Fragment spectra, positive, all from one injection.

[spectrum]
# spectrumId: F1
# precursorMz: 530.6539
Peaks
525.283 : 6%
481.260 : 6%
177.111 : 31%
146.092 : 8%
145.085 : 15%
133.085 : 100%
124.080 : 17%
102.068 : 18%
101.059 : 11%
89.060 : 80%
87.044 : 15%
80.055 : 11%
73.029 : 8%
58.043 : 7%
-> By mass alone: 89.060 C4H9O2+, 87.044 C4H7O2+, 73.029 C3H5O2+. Possible markers: 89.060 (polyethylene glycol unit). No formula scored well. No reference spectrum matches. Observed at 4.2 min.

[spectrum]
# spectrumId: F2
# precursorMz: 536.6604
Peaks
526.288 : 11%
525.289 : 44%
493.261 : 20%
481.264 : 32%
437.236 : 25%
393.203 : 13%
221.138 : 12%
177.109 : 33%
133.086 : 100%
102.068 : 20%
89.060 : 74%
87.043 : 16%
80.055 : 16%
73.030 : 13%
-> By mass alone: 89.060 C4H9O2+, 87.043 C4H7O2+. Possible markers: 89.060 (polyethylene glycol unit). No formula scored well. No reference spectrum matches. Observed at 4.2 min.

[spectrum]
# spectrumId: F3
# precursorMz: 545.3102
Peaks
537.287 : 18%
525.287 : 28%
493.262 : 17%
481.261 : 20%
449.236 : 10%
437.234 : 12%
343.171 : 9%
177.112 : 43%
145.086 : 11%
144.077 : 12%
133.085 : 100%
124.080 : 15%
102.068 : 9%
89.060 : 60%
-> By mass alone: 145.086 C7H13O3+, 89.060 C4H9O2+. Possible markers: 89.060 (polyethylene glycol unit). No formula scored well. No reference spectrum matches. Observed at 4.2 min.

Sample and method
Species: Homo sapiens
MS platform: impact
Material: feces
Treatment: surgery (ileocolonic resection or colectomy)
Clinical group: Crohn's disease
Project: SEED Grants - IBD Fecal
